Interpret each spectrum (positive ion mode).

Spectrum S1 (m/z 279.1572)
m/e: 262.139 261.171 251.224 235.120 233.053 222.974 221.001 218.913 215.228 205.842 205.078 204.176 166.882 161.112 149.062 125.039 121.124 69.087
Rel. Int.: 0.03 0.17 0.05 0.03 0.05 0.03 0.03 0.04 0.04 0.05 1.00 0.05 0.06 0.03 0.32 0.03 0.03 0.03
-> The ion is C16H23O4+. This scan alone may not settle the call. Much of the strong signal is not assigned to this ion. Elutes at 0.2 min.

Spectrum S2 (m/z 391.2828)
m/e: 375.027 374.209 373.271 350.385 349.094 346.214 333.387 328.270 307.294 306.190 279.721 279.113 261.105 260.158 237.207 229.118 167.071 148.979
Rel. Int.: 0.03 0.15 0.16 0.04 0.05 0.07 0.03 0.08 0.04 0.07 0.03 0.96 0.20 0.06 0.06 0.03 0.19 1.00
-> Best ion formula, uncertain: C24H39O4+. This scan alone may not settle the call. Much of the strong signal is not assigned to this ion. Elutes at 0.2 min.

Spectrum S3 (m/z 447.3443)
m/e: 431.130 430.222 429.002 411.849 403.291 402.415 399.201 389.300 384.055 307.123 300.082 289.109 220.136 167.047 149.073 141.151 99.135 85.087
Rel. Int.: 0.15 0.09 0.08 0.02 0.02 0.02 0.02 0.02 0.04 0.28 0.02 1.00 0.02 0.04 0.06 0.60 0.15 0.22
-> Best ion formula, uncertain: C28H47O4+. This scan alone may not settle the call. Much of the strong signal is not assigned to this ion. Elutes at 0.3 min.

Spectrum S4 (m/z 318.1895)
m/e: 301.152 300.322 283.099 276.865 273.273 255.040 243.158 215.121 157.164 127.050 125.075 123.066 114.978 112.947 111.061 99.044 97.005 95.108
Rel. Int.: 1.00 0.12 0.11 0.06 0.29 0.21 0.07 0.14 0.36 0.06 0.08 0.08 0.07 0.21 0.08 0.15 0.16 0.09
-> Small ions: 127.050 C5H7N2O2+, 99.044 C5H7O2+. No confident formula. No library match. Elutes at 0.3 min.

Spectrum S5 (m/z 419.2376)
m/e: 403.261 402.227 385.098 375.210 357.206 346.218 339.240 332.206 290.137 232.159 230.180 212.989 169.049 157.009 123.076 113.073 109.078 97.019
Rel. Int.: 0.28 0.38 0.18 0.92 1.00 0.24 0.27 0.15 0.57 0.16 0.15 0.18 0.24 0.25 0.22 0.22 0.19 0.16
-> Best ion formula, uncertain: C22H36NaO6+. Much of the strong signal is not assigned to this ion. Elutes at 0.4 min.

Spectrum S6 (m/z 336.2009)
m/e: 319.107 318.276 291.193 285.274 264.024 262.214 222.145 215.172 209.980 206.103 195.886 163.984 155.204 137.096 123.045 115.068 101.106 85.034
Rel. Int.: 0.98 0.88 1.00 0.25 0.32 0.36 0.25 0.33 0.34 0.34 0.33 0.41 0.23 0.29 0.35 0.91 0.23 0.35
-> Small ions: 137.096 C9H13O+. No confident formula. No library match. Elutes at 0.5 min.

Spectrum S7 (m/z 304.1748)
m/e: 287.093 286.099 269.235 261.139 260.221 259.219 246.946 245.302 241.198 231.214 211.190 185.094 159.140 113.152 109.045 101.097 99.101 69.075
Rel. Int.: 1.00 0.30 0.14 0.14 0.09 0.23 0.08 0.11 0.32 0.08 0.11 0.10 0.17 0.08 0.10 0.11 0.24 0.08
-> Best ion formula, uncertain: C14H26NO6+. This scan alone may not settle the call. Much of the strong signal is not assigned to this ion. Elutes at 0.7 min.

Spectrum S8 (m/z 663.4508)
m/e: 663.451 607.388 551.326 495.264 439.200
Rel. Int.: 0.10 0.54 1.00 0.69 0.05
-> [M+H]+ of C42H63O4P; probably Tris(2,4-di-tert-butylphenyl)phosphate, CC(C)(C)c1ccc(OP(=O)(Oc2ccc(C(C)(C)C)cc2C(C)(C)C)Oc2ccc(C(C)(C)C)cc2C(C)(C)C)c(C(C)(C)C)c1 or a near isomer. (p = 0.75). Elutes at 0.8 min.
Fragment ions: 439.200 C26H32O4P+; 495.264 C30H40O4P+; 551.326 C34H48O4P+; 607.388 C38H56O4P+; 663.451 precursor
Candidates for C42H63O4P [M+H]+, with the chance of each: Tris(2,4-di-tert-butylphenyl)phosphate, CC(C)(C)c1ccc(OP(=O)(Oc2ccc(C(C)(C)C)cc2C(C)(C)C)Oc2ccc(C(C)(C)C)cc2C(C)(C)C)c(C(C)(C)C)c1: 0.40; tris(3,5-ditert-butylphenyl) phosphate, CC(C)(C)c1cc(OP(=O)(Oc2cc(C(C)(C)C)cc(C(C)(C)C)c2)Oc2cc(C(C)(C)C)cc(C(C)(C)C)c2)cc(C(C)(C)C)c1: 0.04; not listed: 0.56

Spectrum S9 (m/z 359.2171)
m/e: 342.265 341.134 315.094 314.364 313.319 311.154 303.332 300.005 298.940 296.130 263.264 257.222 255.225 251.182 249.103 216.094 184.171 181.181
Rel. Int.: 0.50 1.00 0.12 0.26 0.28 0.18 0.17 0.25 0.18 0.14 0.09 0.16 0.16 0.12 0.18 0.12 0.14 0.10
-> Best ion formula, uncertain: C20H32NaO4+. Much of the strong signal is not assigned to this ion. Elutes at 0.9 min.

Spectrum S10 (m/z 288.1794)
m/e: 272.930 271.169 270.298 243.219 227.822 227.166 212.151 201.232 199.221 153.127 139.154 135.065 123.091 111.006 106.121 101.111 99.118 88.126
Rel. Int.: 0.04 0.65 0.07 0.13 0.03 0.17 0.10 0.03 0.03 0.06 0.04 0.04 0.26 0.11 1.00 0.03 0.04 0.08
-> Best ion formula, uncertain: C14H26NO5+. This scan alone may not settle the call. Much of the strong signal is not assigned to this ion. Elutes at 0.9 min.

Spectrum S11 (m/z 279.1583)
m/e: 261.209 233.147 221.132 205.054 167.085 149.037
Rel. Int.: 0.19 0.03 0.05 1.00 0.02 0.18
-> The ion is C16H23O4+. This scan alone may not settle the call. Much of the strong signal is not assigned to this ion. Elutes at 1.1 min.

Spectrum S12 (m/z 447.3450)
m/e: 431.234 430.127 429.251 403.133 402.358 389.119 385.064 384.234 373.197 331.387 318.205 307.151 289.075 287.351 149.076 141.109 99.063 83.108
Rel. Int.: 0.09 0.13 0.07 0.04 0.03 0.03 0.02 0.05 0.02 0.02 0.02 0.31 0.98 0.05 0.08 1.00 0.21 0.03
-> Best ion formula, uncertain: C28H47O4+. This scan alone may not settle the call. Much of the strong signal is not assigned to this ion. Elutes at 1.3 min.

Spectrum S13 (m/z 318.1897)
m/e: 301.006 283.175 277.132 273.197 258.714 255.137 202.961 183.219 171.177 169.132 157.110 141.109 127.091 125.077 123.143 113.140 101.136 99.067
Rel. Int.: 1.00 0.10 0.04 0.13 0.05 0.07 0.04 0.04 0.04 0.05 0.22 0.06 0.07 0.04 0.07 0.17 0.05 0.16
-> Best ion formula, uncertain: C15H28NO6+. This scan alone may not settle the call. Much of the strong signal is not assigned to this ion. Elutes at 1.3 min.

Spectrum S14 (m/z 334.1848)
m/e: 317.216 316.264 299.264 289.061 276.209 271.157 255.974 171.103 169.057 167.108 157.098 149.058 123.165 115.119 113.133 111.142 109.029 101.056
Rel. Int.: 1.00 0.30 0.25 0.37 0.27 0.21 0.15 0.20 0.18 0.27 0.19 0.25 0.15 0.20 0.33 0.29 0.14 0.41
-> Small ions: 109.029 C6H5O2+. No confident formula. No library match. Elutes at 1.4 min.

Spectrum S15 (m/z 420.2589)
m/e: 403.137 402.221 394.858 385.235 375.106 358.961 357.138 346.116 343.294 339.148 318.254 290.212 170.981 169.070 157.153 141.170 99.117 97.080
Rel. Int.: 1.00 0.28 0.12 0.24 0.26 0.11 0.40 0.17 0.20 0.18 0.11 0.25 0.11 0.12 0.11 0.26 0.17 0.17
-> Small ions: 99.117 C7H15+. No confident formula. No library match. Elutes at 1.5 min.

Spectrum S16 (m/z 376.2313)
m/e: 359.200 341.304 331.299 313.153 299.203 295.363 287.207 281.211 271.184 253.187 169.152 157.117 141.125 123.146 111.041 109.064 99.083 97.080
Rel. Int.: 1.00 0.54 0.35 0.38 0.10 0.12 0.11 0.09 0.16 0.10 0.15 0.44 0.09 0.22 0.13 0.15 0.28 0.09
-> Best ion formula, uncertain: C18H34NO7+. This scan alone may not settle the call. Elutes at 1.7 min.

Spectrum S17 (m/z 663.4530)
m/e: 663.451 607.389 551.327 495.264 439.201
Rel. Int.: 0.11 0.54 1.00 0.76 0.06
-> [M+H]+ of C42H63O4P; probably Tris(2,4-di-tert-butylphenyl)phosphate, CC(C)(C)c1ccc(OP(=O)(Oc2ccc(C(C)(C)C)cc2C(C)(C)C)Oc2ccc(C(C)(C)C)cc2C(C)(C)C)c(C(C)(C)C)c1 or a near isomer. Class: Organic phosphoric acids and derivatives. (p = 0.75). Elutes at 1.9 min.
Fragment ions: 439.201 C26H32O4P+; 495.264 C30H40O4P+; 551.327 C34H48O4P+; 607.389 C38H56O4P+; 663.451 precursor
Candidates for C42H63O4P [M+H]+, with the chance of each: Tris(2,4-di-tert-butylphenyl)phosphate, CC(C)(C)c1ccc(OP(=O)(Oc2ccc(C(C)(C)C)cc2C(C)(C)C)Oc2ccc(C(C)(C)C)cc2C(C)(C)C)c(C(C)(C)C)c1: 0.40; tris(3,5-ditert-butylphenyl) phosphate, CC(C)(C)c1cc(OP(=O)(Oc2cc(C(C)(C)C)cc(C(C)(C)C)c2)Oc2cc(C(C)(C)C)cc(C(C)(C)C)c2)cc(C(C)(C)C)c1: 0.04; not listed: 0.56

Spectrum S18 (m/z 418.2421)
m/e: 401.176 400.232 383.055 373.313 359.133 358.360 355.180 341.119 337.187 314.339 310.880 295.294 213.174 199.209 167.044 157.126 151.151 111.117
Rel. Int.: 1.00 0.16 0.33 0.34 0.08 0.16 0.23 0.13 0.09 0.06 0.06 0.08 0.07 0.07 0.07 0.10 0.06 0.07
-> Losses from the precursor: H2O to 400.232. Small ions: 111.117 C8H15+. No confident formula. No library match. Elutes at 2.0 min.

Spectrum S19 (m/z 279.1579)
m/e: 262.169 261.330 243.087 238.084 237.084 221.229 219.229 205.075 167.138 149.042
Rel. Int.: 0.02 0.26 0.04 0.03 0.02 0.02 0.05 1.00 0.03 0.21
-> The ion is C16H23O4+. This scan alone may not settle the call. Much of the strong signal is not assigned to this ion. Elutes at 2.1 min.

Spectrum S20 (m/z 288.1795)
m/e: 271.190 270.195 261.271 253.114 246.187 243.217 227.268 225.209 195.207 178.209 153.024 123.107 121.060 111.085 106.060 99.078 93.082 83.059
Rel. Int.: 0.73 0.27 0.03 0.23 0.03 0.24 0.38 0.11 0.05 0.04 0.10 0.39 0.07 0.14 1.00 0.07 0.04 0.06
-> Best ion formula, uncertain: C14H26NO5+. This scan alone may not settle the call. Much of the strong signal is not assigned to this ion. Elutes at 2.3 min.

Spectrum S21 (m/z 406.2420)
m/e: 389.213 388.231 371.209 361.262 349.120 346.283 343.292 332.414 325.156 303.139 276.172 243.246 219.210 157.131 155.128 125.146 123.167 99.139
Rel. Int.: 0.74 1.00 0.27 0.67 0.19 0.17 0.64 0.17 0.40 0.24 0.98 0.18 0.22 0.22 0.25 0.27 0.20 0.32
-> Losses from the precursor: H2O to 388.231. Small ions: 155.128 C7H15N4+. No confident formula. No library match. Elutes at 2.3 min.

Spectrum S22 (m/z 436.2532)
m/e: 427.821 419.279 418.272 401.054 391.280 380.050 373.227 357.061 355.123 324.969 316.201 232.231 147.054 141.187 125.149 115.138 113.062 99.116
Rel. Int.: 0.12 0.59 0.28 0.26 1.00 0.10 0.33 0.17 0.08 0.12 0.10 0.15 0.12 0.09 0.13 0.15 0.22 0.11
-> Small ions: 99.116 C7H15+. No confident formula. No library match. Elutes at 2.6 min.

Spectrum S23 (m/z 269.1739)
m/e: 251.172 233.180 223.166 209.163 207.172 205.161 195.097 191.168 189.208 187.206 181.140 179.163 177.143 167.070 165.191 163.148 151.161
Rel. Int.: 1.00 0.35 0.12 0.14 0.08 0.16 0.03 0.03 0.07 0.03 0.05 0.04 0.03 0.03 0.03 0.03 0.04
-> The ion is C15H25O4+. This scan alone may not settle the call. Much of the strong signal is not assigned to this ion. Elutes at 2.7 min.

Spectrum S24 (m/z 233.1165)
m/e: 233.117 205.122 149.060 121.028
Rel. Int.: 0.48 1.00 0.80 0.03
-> [M+H-H2O]+ of C14H18O4; a weak lead is 5-(4-ethoxyphenyl)-3-methyl-5-oxopentanoic acid, CCOc1ccc(C(=O)CC(C)CC(=O)O)cc1 or something close to it. Class: Organooxygen compounds. (p = 0.52). Elutes at 2.8 min.
Fragment ions: 149.060 C9H9O2+; 205.122 C13H17O2+; 233.117 precursor
Candidates for C14H18O4 [M+H-H2O]+, with the chance of each: 5-(4-ethoxyphenyl)-3-methyl-5-oxopentanoic acid, CCOc1ccc(C(=O)CC(C)CC(=O)O)cc1: 0.30; not listed: 0.70

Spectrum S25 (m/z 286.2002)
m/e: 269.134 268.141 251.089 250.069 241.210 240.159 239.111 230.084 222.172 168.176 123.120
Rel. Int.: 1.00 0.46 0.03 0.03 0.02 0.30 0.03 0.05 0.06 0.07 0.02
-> Best ion formula, uncertain: C15H28NO4+. This scan alone may not settle the call. Much of the strong signal is not assigned to this ion. Elutes at 2.8 min.

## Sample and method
Organism: Homo sapiens
Instrument: LTQ Orbitrap Velos
Sample metadata: material: primary human microvascular endothelial cells; time: 36 h; method: lipidomics, positive mode, HSS T3 column, LTQ Orbitrap Velos; treatment: mock infection; extract: MPLEx chloroform phase (lipids)
Study: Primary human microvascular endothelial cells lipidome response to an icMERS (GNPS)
Tags: omics, lipidomics, MERS-CoV
